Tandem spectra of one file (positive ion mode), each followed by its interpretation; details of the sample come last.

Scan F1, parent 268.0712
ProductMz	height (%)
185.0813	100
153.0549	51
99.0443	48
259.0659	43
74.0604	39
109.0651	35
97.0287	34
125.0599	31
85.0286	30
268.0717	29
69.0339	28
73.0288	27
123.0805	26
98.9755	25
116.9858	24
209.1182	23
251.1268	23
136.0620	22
Low-mass fragments fit 85.0286 C4H5O2+, 74.0604 C3H8NO+, 73.0288 C3H5O2+, 69.0339 C4H5O+. Retention 1.6 min.

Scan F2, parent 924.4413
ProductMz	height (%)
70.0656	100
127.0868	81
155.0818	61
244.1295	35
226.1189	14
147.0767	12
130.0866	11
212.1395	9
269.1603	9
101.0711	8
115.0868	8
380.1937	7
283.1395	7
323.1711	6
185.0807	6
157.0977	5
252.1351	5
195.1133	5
Low-mass fragments fit 147.0767 C5H11N2O3+, 115.0868 C5H11N2O+, 101.0711 C4H9N2O+, 70.0656 C4H8N+. Retention 1.7 min.

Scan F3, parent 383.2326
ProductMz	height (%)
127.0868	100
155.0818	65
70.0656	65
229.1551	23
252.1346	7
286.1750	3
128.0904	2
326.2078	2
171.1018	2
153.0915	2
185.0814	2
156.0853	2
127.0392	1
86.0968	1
Tentative formulas, best first: C23H31N2O3+ (score 0.80, explains 78%). The first would be C23H30N2O3 as [M+H]+. If C23H31N2O3+: peaks explained: 155.0818 C7H11N2O2+, 127.0868 C6H11N2O+, 70.0656 C4H8N+. Retention 1.8 min.

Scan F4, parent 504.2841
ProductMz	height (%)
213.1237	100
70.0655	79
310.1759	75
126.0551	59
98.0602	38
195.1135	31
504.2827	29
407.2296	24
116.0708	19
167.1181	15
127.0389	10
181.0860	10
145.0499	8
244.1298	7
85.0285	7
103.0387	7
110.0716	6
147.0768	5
Peaks explained: 310.1759 C15H24N3O4+, 213.1237 C10H17N2O3+, 70.0655 C4H8N+. [M+H]+ of C25H37N5O6; a weak lead is O=C(O)C1CCCN1C(=O)C1CCCN1C(=O)C1CCCN1C(=O)C1CCCN1C(=O)C1CCCN1 or something close to it. Estimated probability 0.53. Retention 1.9 min.
Candidates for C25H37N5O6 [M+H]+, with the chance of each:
- O=C(O)C1CCCN1C(=O)C1CCCN1C(=O)C1CCCN1C(=O)C1CCCN1C(=O)C1CCCN1 0.45
- something else 0.55

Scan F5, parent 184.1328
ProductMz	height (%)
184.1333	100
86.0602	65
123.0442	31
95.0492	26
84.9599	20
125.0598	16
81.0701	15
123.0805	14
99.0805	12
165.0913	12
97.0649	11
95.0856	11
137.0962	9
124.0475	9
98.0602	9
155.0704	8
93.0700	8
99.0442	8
Neutral losses: C3H9N to 125.0598, C3H9NO2 to 93.0700. Ion C10H18NO2+, likely [M+H]+ of C10H17NO2; structure open. Estimated probability 0.82. Retention 2.7 min.

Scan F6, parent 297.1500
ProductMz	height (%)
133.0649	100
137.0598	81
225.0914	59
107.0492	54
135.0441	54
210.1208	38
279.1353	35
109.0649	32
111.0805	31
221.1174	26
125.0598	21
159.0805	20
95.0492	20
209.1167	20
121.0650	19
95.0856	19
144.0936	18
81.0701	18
Tentative composition C19H21O3+. A better scan would help confirm this. Estimated probability 0.83. Retention 3.3 min.

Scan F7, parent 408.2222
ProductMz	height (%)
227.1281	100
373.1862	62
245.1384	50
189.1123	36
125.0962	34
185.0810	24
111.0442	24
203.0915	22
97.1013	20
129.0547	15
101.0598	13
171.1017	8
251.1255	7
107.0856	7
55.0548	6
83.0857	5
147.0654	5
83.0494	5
Neutral losses: H2O + NH3 to 373.1862. Fragment formulas: 373.1862 C18H29O8+, 227.1281 C12H19O4+. Tentative composition C18H34NO9+. Retention 3.4 min.

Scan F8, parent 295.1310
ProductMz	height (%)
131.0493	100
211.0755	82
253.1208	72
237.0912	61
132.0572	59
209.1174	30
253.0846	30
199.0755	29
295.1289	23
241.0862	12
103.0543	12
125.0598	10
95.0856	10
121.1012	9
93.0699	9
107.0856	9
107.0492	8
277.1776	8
Neutral losses: C2H2O to 253.1208, C3H6 to 253.0846. Low-mass fragments fit 107.0856 C8H11+, 103.0543 C8H7+, 95.0856 C7H11+, 93.0699 C7H9+. Retention 3.5 min.

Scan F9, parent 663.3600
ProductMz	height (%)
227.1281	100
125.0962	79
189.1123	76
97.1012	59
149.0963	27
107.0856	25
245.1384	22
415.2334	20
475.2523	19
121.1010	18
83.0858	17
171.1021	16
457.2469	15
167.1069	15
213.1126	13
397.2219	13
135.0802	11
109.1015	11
Ion C32H55O14+, likely [M+H]+ of C32H54O14; structure open. Estimated probability 0.89. Retention 4.5 min.

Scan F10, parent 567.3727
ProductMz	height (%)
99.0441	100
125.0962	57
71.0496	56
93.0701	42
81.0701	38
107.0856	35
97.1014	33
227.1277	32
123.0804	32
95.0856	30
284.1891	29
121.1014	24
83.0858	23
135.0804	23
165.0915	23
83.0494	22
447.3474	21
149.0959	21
Low-mass fragments fit 107.0856 C8H11+, 97.1014 C7H13+, 95.0856 C7H11+, 93.0701 C7H9+, 83.0858 C6H11+, 83.0494 C5H7O+, 81.0701 C6H9+, 71.0496 C4H7O+. Retention 4.6 min.

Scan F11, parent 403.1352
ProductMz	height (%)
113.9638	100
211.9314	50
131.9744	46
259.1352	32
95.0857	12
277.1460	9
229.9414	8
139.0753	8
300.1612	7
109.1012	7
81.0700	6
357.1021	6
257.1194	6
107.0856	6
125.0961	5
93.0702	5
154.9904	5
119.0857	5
Low-mass fragments fit 109.1012 C8H13+, 107.0856 C8H11+, 95.0857 C7H11+, 93.0702 C7H9+, 81.0700 C6H9+. Retention 4.7 min.

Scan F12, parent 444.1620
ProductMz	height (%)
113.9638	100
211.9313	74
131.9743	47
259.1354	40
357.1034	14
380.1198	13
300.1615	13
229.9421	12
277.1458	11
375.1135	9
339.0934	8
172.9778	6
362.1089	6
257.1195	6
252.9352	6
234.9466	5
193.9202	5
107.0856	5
Reads as iron adduct ion (FeC18H34N3O4S+). Estimated probability 0.55. Retention 4.7 min.

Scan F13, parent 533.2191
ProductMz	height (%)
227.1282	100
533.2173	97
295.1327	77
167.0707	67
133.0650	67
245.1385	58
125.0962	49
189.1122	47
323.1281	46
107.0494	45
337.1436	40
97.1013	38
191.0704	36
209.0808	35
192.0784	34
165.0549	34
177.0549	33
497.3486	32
Low-mass fragments fit 97.1013 C7H13+. Tentative formulas, best first: C31H33O8+ (score 0.11, explains 96%). Retention 4.7 min.

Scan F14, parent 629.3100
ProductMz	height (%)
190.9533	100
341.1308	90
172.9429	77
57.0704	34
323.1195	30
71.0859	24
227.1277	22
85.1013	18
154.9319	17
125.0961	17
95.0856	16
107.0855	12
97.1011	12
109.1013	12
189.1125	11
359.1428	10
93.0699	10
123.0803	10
Low-mass fragments fit 109.1013 C8H13+, 107.0855 C8H11+, 97.1011 C7H13+, 95.0856 C7H11+, 93.0699 C7H9+, 85.1013 C6H13+, 71.0859 C5H11+, 57.0704 C4H9+. Retention 4.8 min.

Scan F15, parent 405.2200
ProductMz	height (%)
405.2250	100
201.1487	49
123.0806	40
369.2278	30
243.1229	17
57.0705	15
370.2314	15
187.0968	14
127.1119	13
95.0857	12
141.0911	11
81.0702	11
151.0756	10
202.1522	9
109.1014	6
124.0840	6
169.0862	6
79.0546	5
Low-mass fragments fit 109.1014 C8H13+, 95.0857 C7H11+, 81.0702 C6H9+, 79.0546 C6H7+, 57.0705 C4H9+. Retention 5.0 min.

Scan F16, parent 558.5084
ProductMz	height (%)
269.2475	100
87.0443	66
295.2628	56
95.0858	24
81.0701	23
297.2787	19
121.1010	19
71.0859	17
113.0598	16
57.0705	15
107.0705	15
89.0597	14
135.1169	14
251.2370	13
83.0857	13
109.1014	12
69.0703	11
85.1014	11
Main product ions: 297.2787 C19H37O2+, 295.2628 C19H35O2+, 269.2475 C17H33O2+, 95.0858 C7H11+, 87.0443 C4H7O2+, 81.0701 C6H9+. Tentative composition C33H68NO5+. Estimated probability 0.77. Retention 6.8 min.

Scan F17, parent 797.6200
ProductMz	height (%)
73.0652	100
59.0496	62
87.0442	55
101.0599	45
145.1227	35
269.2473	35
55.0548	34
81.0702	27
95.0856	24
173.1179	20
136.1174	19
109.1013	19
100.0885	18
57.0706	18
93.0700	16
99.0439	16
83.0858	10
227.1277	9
Low-mass fragments fit 173.1179 C9H17O3+, 145.1227 C8H17O2+, 95.0856 C7H11+, 87.0442 C4H7O2+, 81.0702 C6H9+, 73.0652 C4H9O+, 59.0496 C3H7O+, 55.0548 C4H7+. Retention 7.1 min.

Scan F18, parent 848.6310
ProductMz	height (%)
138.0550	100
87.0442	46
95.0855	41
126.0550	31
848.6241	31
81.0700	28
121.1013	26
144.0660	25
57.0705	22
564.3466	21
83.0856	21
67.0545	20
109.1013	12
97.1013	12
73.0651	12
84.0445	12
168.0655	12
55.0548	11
Low-mass fragments fit 144.0660 C6H10NO3+, 109.1013 C8H13+, 95.0855 C7H11+, 87.0442 C4H7O2+, 83.0856 C6H11+, 81.0700 C6H9+, 67.0545 C5H7+, 57.0705 C4H9+. Retention 7.4 min.

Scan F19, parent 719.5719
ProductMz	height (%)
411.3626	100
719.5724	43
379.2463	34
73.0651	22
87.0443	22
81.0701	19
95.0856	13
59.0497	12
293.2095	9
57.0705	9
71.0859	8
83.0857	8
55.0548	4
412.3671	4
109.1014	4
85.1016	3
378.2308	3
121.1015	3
Tentative composition C39H80N2O7P+. A better scan would help confirm this. Estimated probability 0.74. Retention 7.5 min.

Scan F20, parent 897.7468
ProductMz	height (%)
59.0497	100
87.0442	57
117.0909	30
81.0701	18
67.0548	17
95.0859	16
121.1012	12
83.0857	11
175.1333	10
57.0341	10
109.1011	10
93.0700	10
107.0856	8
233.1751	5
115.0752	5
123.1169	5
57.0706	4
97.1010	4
Peaks explained: 117.0909 C6H13O2+, 95.0859 C7H11+, 87.0442 C4H7O2+, 81.0701 C6H9+, 67.0548 C5H7+, 59.0497 C3H7O+. Tentative composition C55H102NaO7+. Estimated probability 0.51. Retention 7.5 min.

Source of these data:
Sample origin: Homo sapiens
Instrument: Q Exactive
Extract: ethanol-water (9:1)
Method: C18 positive ESI, Q Exactive
Material: oral cavity
Clinical group: healthy
Study: Amerindians UrbanizationGradient
Accession: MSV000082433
